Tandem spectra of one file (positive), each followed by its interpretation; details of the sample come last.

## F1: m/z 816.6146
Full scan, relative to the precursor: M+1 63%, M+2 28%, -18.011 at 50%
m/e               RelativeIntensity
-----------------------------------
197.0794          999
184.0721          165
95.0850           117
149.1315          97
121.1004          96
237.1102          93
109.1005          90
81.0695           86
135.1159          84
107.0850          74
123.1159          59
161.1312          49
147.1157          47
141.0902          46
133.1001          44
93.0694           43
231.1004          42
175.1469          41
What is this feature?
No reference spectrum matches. No formula scored well. By mass alone: 149.1315 C11H17+, 135.1159 C10H15+, 123.1159 C9H15+, 121.1004 C9H13+, 109.1005 C8H13+, 107.0850 C8H11+, 95.0850 C7H11+, 81.0695 C6H9+. Eluted at 736 s. CE 27.

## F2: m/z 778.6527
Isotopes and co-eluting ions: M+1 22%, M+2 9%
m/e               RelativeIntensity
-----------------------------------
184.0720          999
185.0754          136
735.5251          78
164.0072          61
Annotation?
Tentatively the lipid PC O-35:1 (C43H86NO7P, [M+NH4]+). What was isolated is the M+1 isotope of that ion. Confidence 0.67. Eluted at 752 s. CE 27.

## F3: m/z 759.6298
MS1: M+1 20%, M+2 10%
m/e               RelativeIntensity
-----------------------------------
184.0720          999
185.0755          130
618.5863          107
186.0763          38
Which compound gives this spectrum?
Likely the lipid SM 38:2;O2 (C43H85N2O6P, [M+H]+). What was isolated is the M+2 isotope of that ion. Confidence 0.87. Eluted at 754 s. CE 27.

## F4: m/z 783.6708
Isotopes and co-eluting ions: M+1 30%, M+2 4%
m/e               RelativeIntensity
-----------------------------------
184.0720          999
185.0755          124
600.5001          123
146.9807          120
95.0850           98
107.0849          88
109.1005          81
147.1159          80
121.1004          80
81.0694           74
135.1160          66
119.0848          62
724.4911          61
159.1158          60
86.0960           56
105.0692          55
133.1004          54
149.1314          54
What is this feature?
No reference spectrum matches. No formula scored well. By mass alone: 159.1158 C12H15+, 149.1314 C11H17+, 147.1159 C11H15+, 135.1160 C10H15+, 133.1004 C10H13+, 121.1004 C9H13+, 119.0848 C9H11+, 109.1005 C8H13+, 107.0849 C8H11+, 105.0692 C8H9+, 95.0850 C7H11+, 86.0960 C5H12N+, 81.0694 C6H9+. Eluted at 755 s. CE 27.

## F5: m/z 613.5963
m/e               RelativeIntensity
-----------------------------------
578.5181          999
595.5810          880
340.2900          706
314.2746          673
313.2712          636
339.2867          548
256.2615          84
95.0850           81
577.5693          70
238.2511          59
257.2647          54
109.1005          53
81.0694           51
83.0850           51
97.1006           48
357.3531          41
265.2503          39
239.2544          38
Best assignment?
The ion is C38H78NO4+. What was isolated is the M+1 isotope of that ion. The spectrum may be mixed. Eluted at 759 s. CE 27.

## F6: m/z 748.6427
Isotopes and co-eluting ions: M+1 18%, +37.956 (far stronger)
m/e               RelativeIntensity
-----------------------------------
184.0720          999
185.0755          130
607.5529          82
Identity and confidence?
Likely the lipid SM 37:0;O2 (C42H87N2O6P, [M+H]+). What was isolated is the M+1 isotope of that ion. Confidence 0.87. Eluted at 762 s. CE 27.

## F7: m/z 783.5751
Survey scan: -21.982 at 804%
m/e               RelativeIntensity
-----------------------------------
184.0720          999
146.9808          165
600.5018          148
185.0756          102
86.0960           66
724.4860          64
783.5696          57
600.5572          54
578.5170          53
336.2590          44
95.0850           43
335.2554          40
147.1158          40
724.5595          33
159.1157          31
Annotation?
Likely the lipid PC 36:4 (C44H80NO8P, [M+H]+). What was isolated is the M+1 isotope of that ion. Confidence 0.70. Eluted at 763 s. CE 27.

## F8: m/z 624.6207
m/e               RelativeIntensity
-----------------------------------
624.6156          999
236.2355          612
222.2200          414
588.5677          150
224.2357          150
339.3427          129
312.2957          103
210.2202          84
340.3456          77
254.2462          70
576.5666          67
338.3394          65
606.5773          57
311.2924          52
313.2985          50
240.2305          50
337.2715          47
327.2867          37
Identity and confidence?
Tentative composition C40H80NO3+. What was isolated is the M+2 isotope of that ion. Confidence 0.86. The spectrum may be mixed. Eluted at 763 s. CE 27.

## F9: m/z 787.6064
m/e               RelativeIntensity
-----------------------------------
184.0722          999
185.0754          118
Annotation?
Tentative composition C44H85NO8P+. What was isolated is the M+1 isotope of that ion. Confidence 0.78. Eluted at 763 s. CE 27.

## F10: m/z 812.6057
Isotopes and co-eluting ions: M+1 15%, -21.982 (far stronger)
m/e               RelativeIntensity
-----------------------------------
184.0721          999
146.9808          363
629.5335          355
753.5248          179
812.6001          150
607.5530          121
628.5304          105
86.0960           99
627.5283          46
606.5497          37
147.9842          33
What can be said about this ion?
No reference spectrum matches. No formula scored well. Mass differences fit C3H9N to 753.5248. By mass alone: 86.0960 C5H12N+. Eluted at 766 s. CE 27.

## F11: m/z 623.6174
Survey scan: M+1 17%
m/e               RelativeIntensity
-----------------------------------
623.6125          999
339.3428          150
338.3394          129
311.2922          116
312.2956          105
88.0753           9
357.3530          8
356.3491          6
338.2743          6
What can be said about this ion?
The ion is C40H80NO3+. What was isolated is the M+1 isotope of that ion. Eluted at 770 s. CE 27.

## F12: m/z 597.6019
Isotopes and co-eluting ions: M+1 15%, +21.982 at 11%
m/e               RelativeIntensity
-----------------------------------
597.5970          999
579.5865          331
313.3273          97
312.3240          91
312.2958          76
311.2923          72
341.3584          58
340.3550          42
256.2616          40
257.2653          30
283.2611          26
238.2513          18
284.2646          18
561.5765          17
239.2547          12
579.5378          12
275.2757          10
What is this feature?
The ion is C38H78NO3+. What was isolated is the M+1 isotope of that ion. Eluted at 772 s. CE 27.

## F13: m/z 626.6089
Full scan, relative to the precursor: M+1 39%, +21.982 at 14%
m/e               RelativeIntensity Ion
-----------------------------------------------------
608.5936          999               C39H78NO3+ (H2O lost)
339.2870          117               C21H39O3+
256.2617          116               C16H34NO+
327.2871          110               C20H39O3+
591.5309          100
238.2513          86                C16H32N+
590.5833          68                C39H76NO2+ (2 H2O lost)
242.2461          62                C15H32NO+
370.3655          56                C23H48NO2+
224.2358          41                C15H30N+
What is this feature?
Tentatively the lipid Cer 39:0;O3 (C39H79NO4, [M+H]+). Confidence 0.60. Eluted at 774 s. CE 27.

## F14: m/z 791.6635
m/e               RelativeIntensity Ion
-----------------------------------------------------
184.0721          999               C5H15NO4P+
185.0755          159
186.0764          105
What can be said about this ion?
Tentative composition C44H92N2O7P+. Confidence 0.72. The spectrum may be mixed. Eluted at 778 s. CE 27.

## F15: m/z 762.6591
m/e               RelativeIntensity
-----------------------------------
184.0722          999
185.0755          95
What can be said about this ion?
Likely the lipid SM 38:0;O2 (C43H89N2O6P, [M+H]+). What was isolated is the M+1 isotope of that ion. Confidence 0.79. The spectrum may be mixed. Eluted at 780 s. CE 27.

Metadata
Source: Helicoverpa armigera
MS platform: Thermo Fusion Tribrid Orbitrap
Run details: method: positive mode; medium: artificial diet; treatment: artificial diet (control); material: whole larvae; time: late response (48 h); sample source: Late
Project: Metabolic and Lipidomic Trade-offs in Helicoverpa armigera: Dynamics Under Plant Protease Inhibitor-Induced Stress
